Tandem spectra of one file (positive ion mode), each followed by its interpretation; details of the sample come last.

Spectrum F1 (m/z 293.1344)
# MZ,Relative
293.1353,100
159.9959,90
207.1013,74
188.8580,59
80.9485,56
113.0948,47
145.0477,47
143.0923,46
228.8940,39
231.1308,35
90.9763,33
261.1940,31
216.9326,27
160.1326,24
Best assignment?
No confident match or formula. RT 11.3 min.

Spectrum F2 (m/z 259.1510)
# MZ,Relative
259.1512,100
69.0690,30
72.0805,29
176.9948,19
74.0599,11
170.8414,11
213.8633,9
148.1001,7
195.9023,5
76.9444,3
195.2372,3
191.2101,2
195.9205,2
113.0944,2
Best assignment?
Unassigned. RT 11.2 min.

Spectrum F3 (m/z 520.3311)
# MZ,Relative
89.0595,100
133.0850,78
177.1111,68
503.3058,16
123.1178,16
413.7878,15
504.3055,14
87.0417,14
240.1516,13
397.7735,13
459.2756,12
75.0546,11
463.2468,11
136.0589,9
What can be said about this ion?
[M+NH4]+ of C22H46O12, probably undecaethylene glycol, OCCOCCOCCOCCOCCOCCOCCOCCOCCOCCOCCO. Class: Organooxygen compounds. This scan alone may not settle the call. Confidence 0.89. RT 11.4 min.
Annotated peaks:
  89.0595 C4H9O2+ (*CCOCCO)
  133.0850 C6H13O3+ (*CCOCCOCCO)
  177.1111 C8H17O4+ (*CCOCCOCCOCCO)
  240.1516 C17H20O+•
  503.3058 C22H47O12+ (loss of NH3)
Possible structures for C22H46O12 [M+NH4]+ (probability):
  0.89 undecaethylene glycol, OCCOCCOCCOCCOCCOCCOCCOCCOCCOCCOCCO
  0.11 none of these

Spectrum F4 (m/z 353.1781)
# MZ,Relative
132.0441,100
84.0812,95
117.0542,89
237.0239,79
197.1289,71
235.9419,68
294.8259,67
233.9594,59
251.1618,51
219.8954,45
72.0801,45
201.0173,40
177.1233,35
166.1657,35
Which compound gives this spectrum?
No annotation. RT 11.0 min.

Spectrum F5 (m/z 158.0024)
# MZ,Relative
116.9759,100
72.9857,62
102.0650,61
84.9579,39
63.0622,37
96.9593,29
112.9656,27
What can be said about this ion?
Likely inorganic or metal-containing ion. Confidence 0.65. RT 11.0 min.

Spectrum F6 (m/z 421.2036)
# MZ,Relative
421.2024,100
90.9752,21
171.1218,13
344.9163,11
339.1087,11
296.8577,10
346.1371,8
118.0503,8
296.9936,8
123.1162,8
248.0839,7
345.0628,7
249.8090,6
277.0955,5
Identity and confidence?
Best ion formula, uncertain: C17H34NaO10+. This ion alone may not settle the call. RT 11.3 min.

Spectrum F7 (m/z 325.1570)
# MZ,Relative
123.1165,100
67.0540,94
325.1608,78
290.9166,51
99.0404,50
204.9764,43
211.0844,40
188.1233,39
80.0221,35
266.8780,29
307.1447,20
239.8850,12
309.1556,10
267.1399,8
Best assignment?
Unassigned. RT 11.0 min.

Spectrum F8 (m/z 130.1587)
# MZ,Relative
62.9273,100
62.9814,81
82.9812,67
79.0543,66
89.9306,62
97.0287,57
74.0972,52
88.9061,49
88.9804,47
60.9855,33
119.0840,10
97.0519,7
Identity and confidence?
Best ion formula, uncertain: C8H20N+. Much of the strong signal is not assigned to this ion. RT 11.3 min.

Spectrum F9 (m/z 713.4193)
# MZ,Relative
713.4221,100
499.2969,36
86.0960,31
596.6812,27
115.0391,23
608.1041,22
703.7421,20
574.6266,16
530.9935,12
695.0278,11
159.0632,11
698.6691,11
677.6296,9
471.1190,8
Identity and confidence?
Unassigned. RT 11.2 min.

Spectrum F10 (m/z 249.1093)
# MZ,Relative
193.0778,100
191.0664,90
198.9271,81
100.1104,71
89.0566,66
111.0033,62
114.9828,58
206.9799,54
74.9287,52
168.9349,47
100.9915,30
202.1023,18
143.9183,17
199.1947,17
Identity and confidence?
Best ion formula, uncertain: C12H18NaO4+. This scan alone may not settle the call. Much of the strong signal is not assigned to this ion. RT 11.1 min.

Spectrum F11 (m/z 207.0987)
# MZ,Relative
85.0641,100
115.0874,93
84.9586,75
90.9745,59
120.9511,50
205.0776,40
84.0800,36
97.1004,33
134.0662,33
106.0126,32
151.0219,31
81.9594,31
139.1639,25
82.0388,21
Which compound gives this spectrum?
Unknown. RT 11.0 min.

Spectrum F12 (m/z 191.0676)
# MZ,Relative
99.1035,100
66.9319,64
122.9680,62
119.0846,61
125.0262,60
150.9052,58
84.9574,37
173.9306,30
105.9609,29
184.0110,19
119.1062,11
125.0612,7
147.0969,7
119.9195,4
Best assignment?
Unassigned. RT 11.0 min.

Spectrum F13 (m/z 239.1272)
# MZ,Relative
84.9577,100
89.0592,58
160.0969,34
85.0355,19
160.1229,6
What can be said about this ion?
Not annotated. RT 11.1 min.

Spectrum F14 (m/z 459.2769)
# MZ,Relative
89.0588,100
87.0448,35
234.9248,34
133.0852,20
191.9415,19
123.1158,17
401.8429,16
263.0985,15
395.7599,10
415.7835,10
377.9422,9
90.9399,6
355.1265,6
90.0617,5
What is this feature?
[M+H]+ of C20H42O11, probably decaethylene glycol, OCCOCCOCCOCCOCCOCCOCCOCCOCCOCCO. Class: Organooxygen compounds. This scan alone may not settle the call. Confidence 0.74. RT 11.1 min.
Annotated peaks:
  87.0448 C4H7O2+
  89.0588 C4H9O2+ (*CCOCCO)
  123.1158 C9H15+
  133.0852 C6H13O3+ (*CCOCCOCCO)
Possible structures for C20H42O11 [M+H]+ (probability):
  0.74 decaethylene glycol, OCCOCCOCCOCCOCCOCCOCCOCCOCCOCCO
  0.26 none of these

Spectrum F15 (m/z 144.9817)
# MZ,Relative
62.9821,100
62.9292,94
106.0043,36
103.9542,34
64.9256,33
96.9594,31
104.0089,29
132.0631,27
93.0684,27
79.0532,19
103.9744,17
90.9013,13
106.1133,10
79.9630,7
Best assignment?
Likely inorganic or metal-containing ion. Confidence 0.80. RT 11.3 min.

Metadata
Source: Homo sapiens
Acquired on: 6540 Q-TOF LC/MS
Preparation in this study: Intracellular metabolites extracted with cold acetonitrile/water and methanol:ACN:water; HSS T3 C18 reversed-phase UPLC, Agilent 6540 Q-TOF, positive mode, data-dependent MS/MS.
Run details: treatment: IL-12/IL-18 plus anti-CD3/CD28; material: MAIT cells (CD161+ TCR Va7.2+), intracellular extract; time: 16 h
Project: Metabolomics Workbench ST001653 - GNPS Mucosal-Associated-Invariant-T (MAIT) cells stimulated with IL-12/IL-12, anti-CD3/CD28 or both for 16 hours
